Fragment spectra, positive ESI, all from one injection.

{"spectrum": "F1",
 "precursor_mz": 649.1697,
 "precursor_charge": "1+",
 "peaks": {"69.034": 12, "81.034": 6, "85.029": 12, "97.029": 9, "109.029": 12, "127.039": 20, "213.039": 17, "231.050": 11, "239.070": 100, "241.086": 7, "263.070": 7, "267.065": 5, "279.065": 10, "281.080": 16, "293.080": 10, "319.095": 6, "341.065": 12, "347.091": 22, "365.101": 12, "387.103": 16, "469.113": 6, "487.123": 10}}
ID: Candidate ion formulas, none certain: C37H29O11+ (score 0.51, explains 100%). If right, neutral C37H28O11, [M+H]+. Under C37H29O11+: assigned ions: 347.091 C21H15O5+, 239.070 C15H11O3+. Retention time: 280 s.

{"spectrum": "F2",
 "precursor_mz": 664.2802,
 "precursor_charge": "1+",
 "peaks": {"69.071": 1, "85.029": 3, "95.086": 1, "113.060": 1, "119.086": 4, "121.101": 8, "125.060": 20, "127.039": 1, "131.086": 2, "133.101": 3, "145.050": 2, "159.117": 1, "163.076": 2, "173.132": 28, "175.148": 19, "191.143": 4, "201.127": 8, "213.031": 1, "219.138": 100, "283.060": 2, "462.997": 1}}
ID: Candidate ion formulas, none certain: C29H46NO16+ (score 0.90, explains 96%). If right, neutral C29H42O16, [M+NH4]+. Under C29H46NO16+: fragments: 219.138 C14H19O2+, 201.127 C14H17O+, 175.148 C13H19+, 173.132 C13H17+, 125.060 C7H9O2+, 121.101 C9H13+. Retention time: 280 s.

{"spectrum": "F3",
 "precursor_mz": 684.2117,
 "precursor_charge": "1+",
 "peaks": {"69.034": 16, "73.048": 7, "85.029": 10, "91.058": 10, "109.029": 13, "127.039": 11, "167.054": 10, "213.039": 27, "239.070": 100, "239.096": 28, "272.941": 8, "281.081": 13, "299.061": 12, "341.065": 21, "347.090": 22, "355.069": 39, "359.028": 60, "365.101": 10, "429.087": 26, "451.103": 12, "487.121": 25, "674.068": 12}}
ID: Low-mass fragments fit 109.029 C6H5O2+, 85.029 C4H5O2+, 69.034 C4H5O+. Retention time: 280 s.

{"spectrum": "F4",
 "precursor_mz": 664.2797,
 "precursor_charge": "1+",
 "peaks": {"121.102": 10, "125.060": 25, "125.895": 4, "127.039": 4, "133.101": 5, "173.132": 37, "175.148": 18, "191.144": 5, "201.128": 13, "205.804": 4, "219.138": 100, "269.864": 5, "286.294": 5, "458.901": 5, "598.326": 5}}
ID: Low-mass fragments fit 173.132 C13H17+, 125.060 C7H9O2+, 121.102 C9H13+. Candidate ion formulas, none certain: C29H46NO16+ (score 0.76, explains 75%). If right, neutral C29H42O16, [M+NH4]+. Retention time: 282 s.

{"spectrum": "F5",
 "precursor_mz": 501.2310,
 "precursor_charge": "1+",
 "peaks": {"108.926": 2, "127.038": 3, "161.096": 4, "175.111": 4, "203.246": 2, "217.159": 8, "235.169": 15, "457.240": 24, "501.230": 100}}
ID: Mass differences fit CO2 to 457.240. Ion formula probably C22H38NaO11+. A better scan would help confirm this. Estimated probability 0.70. Retention time: 283 s.

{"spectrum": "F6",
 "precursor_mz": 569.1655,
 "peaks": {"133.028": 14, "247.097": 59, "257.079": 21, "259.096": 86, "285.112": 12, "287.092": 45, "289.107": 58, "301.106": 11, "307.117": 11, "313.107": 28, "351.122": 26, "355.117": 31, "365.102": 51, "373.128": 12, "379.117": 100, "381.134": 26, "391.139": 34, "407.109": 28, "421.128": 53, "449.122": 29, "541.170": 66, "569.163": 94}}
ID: Mass differences fit CO to 541.170. Fragments: 379.117 C22H19O6+, 259.096 C15H15O4+. Ion formula probably C29H29O12+. Estimated probability 0.79. Retention time: 290 s.

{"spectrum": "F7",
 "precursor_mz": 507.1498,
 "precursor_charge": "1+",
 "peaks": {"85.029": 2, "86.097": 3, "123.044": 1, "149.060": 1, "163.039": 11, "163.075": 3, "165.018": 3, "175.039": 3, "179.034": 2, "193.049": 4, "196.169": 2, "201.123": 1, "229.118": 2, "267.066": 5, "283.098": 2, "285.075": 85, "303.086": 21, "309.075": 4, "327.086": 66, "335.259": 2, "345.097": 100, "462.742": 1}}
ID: Mass differences fit C6H10O5 to 345.097, C6H12O6 to 327.086. Peaks explained: 345.097 C18H17O7+, 327.086 C18H15O6+, 303.086 C16H15O6+, 285.075 C16H13O5+. C24H27O12+; most likely C24H26O12 as [M+H]+. No structure assigned. Estimated probability 0.74. Retention time: 293 s.
Structure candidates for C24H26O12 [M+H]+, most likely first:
  dihydroisocoumarin glucoside, CC(=O)c1c(CC2Cc3cc(O)cc(O)c3C(=O)O2)cc(O)cc1OC1OC(CO)C(O)C(O)C1O 0.08
  CC(=O)c1c(O)cc(O)cc1CC1Cc2cc(OC3OC(CO)C(O)C(O)C3O)cc(O)c2C(=O)O1 0.08
  none of these 0.84

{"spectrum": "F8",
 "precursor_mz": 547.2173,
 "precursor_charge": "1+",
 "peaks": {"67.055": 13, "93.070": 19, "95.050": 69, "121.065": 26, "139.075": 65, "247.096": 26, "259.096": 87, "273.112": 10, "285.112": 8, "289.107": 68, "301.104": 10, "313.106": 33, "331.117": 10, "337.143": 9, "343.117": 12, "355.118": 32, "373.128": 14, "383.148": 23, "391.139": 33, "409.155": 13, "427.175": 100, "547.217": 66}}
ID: Fragment formulas: 427.175 C24H27O7+, 289.107 C16H17O5+, 259.096 C15H15O4+, 95.050 C6H7O+. Ion formula probably C28H35O11+. Estimated probability 0.51. Retention time: 296 s.

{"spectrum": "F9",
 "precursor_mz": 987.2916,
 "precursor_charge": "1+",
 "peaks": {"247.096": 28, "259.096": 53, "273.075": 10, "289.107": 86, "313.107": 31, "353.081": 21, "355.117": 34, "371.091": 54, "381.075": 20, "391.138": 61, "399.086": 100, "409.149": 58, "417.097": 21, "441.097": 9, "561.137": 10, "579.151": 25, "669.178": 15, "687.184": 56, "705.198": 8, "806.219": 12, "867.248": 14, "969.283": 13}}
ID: Mass differences fit H2O to 969.283. Peaks explained: 399.086 C24H15O6+, 289.107 C16H17O5+. Ion formula probably C50H51O21+. Estimated probability 0.65. Retention time: 297 s.

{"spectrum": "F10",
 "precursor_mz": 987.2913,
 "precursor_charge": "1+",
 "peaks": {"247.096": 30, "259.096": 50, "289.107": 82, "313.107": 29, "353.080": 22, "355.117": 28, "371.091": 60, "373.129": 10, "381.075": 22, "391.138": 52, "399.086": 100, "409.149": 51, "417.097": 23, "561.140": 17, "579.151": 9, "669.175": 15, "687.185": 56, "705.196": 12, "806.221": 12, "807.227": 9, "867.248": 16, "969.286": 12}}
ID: Fragments: 399.086 C24H15O6+, 371.091 C23H15O5+, 289.107 C16H17O5+. Ion formula probably C50H51O21+. Estimated probability 0.65. Retention time: 299 s.

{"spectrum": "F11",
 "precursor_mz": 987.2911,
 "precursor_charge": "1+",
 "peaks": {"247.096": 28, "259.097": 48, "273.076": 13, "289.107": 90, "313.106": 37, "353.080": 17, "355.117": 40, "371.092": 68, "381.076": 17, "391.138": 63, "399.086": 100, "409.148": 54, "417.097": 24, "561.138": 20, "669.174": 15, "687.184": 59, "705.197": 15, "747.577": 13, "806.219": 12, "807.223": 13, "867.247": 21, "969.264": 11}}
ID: Fragments: 399.086 C24H15O6+, 371.092 C23H15O5+, 289.107 C16H17O5+. Ion formula probably C50H51O21+. Estimated probability 0.65. Retention time: 300 s.

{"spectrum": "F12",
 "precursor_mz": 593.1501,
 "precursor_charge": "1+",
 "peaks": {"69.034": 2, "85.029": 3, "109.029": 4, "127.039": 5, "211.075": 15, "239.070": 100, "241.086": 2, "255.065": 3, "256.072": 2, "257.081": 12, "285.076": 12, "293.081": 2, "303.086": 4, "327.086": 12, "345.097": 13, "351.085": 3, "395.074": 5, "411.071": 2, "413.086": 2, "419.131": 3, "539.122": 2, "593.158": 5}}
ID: C27H29O15+; most likely C27H28O15 as [M+H]+. No structure assigned. Estimated probability 0.89. Retention time: 303 s.

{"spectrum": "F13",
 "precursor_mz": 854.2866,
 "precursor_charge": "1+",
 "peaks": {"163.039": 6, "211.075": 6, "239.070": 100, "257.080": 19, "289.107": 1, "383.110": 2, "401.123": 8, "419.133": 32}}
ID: Ion formula probably C42H48NO18+. This ion alone may not settle the call. Estimated probability 0.52. Retention time: 306 s.

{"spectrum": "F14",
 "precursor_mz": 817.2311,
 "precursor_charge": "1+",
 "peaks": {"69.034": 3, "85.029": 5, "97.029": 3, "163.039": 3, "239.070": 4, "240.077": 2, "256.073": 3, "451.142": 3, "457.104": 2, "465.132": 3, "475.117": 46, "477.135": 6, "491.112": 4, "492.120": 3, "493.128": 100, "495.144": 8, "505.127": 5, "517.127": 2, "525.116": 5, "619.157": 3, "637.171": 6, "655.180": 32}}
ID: Mass differences fit C6H10O5 to 655.180, C12H20O10 to 493.128. Fragments: 655.180 C36H31O12+, 637.171 C36H29O11+, 495.144 C30H23O7+, 493.128 C30H21O7+, 477.135 C30H21O6+, 475.117 C30H19O6+. Ion formula probably C42H41O17+. Estimated probability 0.83. Retention time: 310 s.

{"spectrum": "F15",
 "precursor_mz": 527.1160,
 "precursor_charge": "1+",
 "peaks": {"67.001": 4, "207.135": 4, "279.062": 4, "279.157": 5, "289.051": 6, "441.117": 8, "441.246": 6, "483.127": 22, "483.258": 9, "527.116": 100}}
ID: Mass differences fit CO2 to 483.127, C3H2O3 to 441.117. Ion formula probably C24H24NaO12+. Estimated probability 0.88. Retention time: 317 s.
Structure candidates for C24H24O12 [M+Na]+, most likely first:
  O=C(O)CC(=O)OCC1OC(Oc2ccc3c(c2)OCC(c2ccc(O)cc2)C3=O)C(O)C(O)C1O 0.08
  O=C(O)CC(=O)OCC1OC(Oc2ccc(C3CC(=O)c4ccc(O)cc4O3)cc2)C(O)C(O)C1O 0.07
  O=C(O)CC(=O)OCC1OC(Oc2cc(O)c3c(c2)OC(c2ccccc2)CC3=O)C(O)C(O)C1O (in silico) 0.05
  none of these 0.80

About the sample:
Source: Aloe vera
MS platform: Orbitrap Fusion
Material: leaf
Setting: botanical garden, adult live plants
Dataset: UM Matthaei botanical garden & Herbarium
Keywords: Plant peptides
